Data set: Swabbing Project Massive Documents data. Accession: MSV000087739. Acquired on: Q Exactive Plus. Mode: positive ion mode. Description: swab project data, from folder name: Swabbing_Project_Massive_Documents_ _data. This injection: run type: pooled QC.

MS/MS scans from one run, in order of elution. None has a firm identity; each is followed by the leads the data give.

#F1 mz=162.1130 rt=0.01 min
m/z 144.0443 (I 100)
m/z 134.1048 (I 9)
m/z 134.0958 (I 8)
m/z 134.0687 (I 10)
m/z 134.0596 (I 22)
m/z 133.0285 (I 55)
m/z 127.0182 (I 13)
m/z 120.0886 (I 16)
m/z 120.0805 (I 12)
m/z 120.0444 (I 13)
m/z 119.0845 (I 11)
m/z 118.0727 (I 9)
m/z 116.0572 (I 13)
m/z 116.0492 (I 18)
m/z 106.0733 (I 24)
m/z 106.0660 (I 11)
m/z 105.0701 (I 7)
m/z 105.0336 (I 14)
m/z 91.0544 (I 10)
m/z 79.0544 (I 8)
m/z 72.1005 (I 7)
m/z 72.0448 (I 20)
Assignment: Best ion formula, uncertain: C7H16NO3+.

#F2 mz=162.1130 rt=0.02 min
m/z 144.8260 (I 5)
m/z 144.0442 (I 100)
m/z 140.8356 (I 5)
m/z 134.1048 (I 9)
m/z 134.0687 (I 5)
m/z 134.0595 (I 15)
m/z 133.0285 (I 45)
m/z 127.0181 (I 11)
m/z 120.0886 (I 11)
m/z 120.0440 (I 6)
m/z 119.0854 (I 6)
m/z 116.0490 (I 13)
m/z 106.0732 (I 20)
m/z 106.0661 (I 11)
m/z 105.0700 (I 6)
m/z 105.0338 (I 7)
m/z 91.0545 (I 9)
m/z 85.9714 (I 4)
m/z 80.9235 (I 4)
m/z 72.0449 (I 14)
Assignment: Best ion formula, uncertain: C7H16NO3+.

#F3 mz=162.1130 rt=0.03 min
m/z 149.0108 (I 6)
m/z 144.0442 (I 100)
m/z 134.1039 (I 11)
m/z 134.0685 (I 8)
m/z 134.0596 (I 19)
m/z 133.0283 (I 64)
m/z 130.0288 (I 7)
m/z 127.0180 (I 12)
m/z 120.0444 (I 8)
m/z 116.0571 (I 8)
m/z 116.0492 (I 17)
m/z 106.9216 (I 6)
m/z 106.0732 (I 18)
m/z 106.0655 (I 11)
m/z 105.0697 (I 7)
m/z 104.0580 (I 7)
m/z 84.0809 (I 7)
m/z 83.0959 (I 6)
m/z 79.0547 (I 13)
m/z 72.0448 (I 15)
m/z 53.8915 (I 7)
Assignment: Best ion formula, uncertain: C7H16NO3+.
